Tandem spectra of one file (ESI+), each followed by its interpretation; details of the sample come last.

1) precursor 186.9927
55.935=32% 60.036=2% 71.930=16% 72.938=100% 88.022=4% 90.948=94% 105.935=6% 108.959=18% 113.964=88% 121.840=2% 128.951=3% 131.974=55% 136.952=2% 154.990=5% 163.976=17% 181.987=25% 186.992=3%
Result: Likely inorganic or metal-containing ion. Estimated probability 0.80. RT 0.4 min.

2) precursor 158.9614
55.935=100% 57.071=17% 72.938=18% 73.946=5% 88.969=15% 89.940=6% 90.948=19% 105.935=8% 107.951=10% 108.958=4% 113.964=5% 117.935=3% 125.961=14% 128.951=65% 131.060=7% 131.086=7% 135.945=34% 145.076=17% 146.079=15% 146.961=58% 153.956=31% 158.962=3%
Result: Likely inorganic or metal-containing ion. Estimated probability 0.80. RT 0.4 min.

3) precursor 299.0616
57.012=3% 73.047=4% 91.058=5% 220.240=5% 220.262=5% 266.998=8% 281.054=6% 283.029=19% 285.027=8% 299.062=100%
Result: Likely metal adduct ion. Estimated probability 0.52. RT 0.4 min.

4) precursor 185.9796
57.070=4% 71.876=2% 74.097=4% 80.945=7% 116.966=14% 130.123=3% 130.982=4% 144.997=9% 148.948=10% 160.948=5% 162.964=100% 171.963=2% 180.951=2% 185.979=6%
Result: Likely inorganic or metal-containing ion. Estimated probability 0.80. RT 1.0 min.

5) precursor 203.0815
75.044=3% 83.981=3% 161.095=4% 171.055=100%(C10H7N2O+ (CH4O lost)) 185.132=5% 203.082=50%(C11H11N2O2+ precursor)
Result: C11H11N2O2+; most likely C11H10N2O2 as [M+H]+. No structure assigned. Estimated probability 0.82. RT 1.2 min.

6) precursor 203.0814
87.952=3% 161.096=4% 169.810=3% 171.055=100%(C10H7N2O+ (CH4O lost)) 185.131=5% 203.081=57%(C11H11N2O2+ precursor)
Result: C11H11N2O2+; most likely C11H10N2O2 as [M+H]+. No structure assigned. Estimated probability 0.82. RT 1.6 min.

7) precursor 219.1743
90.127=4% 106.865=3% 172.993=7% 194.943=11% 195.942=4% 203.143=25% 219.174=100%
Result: Best ion formula, uncertain: C15H23O+. RT 2.3 min.

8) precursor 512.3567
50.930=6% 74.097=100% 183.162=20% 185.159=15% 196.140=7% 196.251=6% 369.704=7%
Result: Small ions: 74.097 C4H12N+. Formula candidates: C28H50NO7+ (score 0.11, explains 51%). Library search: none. RT 2.9 min.

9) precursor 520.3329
74.098=6% 76.025=5% 89.060=100%(C4H9O2+ (*CCOCCO)) 133.086=42%(C6H13O3+ (*CCOCCOCCO)) 177.112=11%(C8H17O4+ (*CCOCCOCCOCCO)) 183.048=7% 224.146=8% 257.188=8% 390.861=6% 469.118=7%
Result: Likely undecaethylene glycol, OCCOCCOCCOCCOCCOCCOCCOCCOCCOCCOCCO (C22H46O12, [M+NH4]+). Estimated probability 0.86. RT 5.3 min.
Candidates for C22H46O12 [M+NH4]+, with the chance of each: undecaethylene glycol, OCCOCCOCCOCCOCCOCCOCCOCCOCCOCCOCCO, p=0.86; not listed, p=0.14

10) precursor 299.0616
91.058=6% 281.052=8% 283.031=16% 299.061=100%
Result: Likely metal adduct ion. Estimated probability 0.52. RT 6.5 min.

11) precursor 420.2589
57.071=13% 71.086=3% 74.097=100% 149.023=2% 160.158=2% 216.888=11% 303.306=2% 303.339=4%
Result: Small ions: 74.097 C4H12N+. Formula candidates: C20H38NO8+ (score 0.50, explains 53%). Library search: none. RT 7.7 min.

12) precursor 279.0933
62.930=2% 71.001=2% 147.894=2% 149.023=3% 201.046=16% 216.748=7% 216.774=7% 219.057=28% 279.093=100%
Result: Best ion formula, uncertain: C18H16OP+. A better scan would help confirm this. RT 10.0 min.

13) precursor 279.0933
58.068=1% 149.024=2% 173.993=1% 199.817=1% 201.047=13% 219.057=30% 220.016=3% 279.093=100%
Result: Best ion formula, uncertain: C18H16OP+. RT 10.8 min.

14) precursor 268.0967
136.062=2% 150.921=2% 174.004=1% 179.884=2% 184.112=6%(C13H14N+ (C3O3 lost)) 209.846=1% 212.107=17%(C14H14NO+ (C2O2 lost)) 221.904=2% 224.165=2% 268.097=100%(C16H14NO3+ precursor)
Result: Ion formula C16H14NO3+; adduct and structure open. A better scan would help confirm this. Estimated probability 0.98. RT 10.8 min.
Candidates, with the chance of each: Coumarin 343, O=C(O)c1cc2cc3c4c(c2oc1=O)CCCN4CCC3 as [M+H-H2O]+, p=0.30; Cc1cc(=O)oc2c1c(=O)n1c3c(cccc23)CCC1 as [M+H]+, p=0.03; not listed, p=0.67

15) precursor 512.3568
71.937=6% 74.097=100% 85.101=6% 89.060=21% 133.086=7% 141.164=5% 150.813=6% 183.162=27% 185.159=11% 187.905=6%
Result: Small ions: 141.164 C10H21+, 133.086 C6H13O3+, 89.060 C4H9O2+, 85.101 C6H13+, 74.097 C4H12N+. Possible markers: 89.060 (polyethylene glycol unit). Formula candidates: C28H50NO7+ (score 0.26, explains 72%). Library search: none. RT 12.2 min.

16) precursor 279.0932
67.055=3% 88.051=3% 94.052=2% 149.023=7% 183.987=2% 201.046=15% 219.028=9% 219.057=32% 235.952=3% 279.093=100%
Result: Best ion formula, uncertain: C18H16OP+. RT 12.2 min.

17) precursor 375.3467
57.070=30%(C4H9+) 71.086=23%(C5H11+) 74.097=10% 85.102=15%(C6H13+) 89.060=100% 96.996=5% 133.086=12% 151.096=8%(C6H15O4+) 290.281=5% 325.914=5%
Result: [M+H]+ of C22H46O4; a weak lead is 1-[2-[2-(2-butoxyethoxy)ethoxy]ethoxy]dodecane, CCCCCCCCCCCCOCCOCCOCCOCCCC or something close to it. Estimated probability 0.60. RT 13.4 min.
Candidates for C22H46O4 [M+H]+, with the chance of each: 1-[2-[2-(2-butoxyethoxy)ethoxy]ethoxy]dodecane, CCCCCCCCCCCCOCCOCCOCCOCCCC, p=0.60; 2-[2-(2-hexadecoxyethoxy)ethoxy]ethanol, CCCCCCCCCCCCCCCCOCCOCCOCCO, p=0.09; not listed, p=0.31

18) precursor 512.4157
52.063=4% 57.071=31%(C4H9+) 71.086=32%(C5H11+) 73.065=6%(C4H9O+) 74.097=20% 85.102=22%(C6H13+) 87.045=5%(C4H7O2+) 89.060=100%(C4H9O2+) 99.117=8%(C7H15+) 115.086=6% 133.086=39%(C6H13O3+) 177.113=13%(C8H17O4+) 303.311=7% 303.346=7%
Result: [M+NH4]+ of C26H54O8; a weak lead is Dodecylheptaglycol, CCCCCCCCCCCCOCCOCCOCCOCCOCCOCCOCCO or something close to it. Estimated probability 0.52. RT 15.2 min.
Candidates for C26H54O8 [M+NH4]+, with the chance of each: Dodecylheptaglycol, CCCCCCCCCCCCOCCOCCOCCOCCOCCOCCOCCO, p=0.32; not listed, p=0.68

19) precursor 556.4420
57.071=30%(C4H9+) 71.086=23%(C5H11+) 85.102=16%(C6H13+) 89.060=100%(C4H9O2+) 133.086=31%(C6H13O3+) 177.112=12%(C8H17O4+) 350.991=6% 429.887=6%
Result: [M+NH4]+ of C28H58O9; a weak lead is Octaethylene glycol monododecyl ether, CCCCCCCCCCCCOCCOCCOCCOCCOCCOCCOCCOCCO or something close to it. Class: Organooxygen compounds. Estimated probability 0.53. RT 15.2 min.
Candidates for C28H58O9 [M+NH4]+, with the chance of each: Octaethylene glycol monododecyl ether, CCCCCCCCCCCCOCCOCCOCCOCCOCCOCCOCCOCCO, p=0.43; not listed, p=0.57

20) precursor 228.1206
57.034=9%(C3H5O+) 57.071=10%(C4H9+) 67.055=22%(C5H7+) 69.071=14%(C5H9+) 81.070=34%(C6H9+) 83.086=32%(C6H11+) 95.086=74%(C7H11+) 97.065=22%(C6H9O+) 97.101=17%(C7H13+) 105.070=9%(C8H9+) 109.101=25%(C8H13+) 116.108=9%(C6H14NO+) 116.986=11% 119.086=13%(C9H11+) 121.100=11%(C9H13+) 123.117=18%(C9H15+) 133.101=12% 147.117=16% 175.149=21% 193.123=15% 224.165=15% 228.120=100%(C9H19NNaO4+ precursor)
Result: Likely Dexpanthenol, CC(C)(CO)C(O)C(=O)NCCCO (C9H19NO4, [M+Na]+). This ion alone may not settle the call. Estimated probability 0.82. RT 16.5 min.

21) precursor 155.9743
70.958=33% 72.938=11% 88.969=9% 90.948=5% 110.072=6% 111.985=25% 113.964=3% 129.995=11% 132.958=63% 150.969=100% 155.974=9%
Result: Likely inorganic or metal-containing ion. Estimated probability 0.80. RT 18.0 min.

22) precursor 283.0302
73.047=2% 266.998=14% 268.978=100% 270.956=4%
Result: Likely inorganic or metal-containing ion. Estimated probability 0.80. RT 18.0 min.

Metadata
Instrument: Q Exactive HF
Run type: blank
Title: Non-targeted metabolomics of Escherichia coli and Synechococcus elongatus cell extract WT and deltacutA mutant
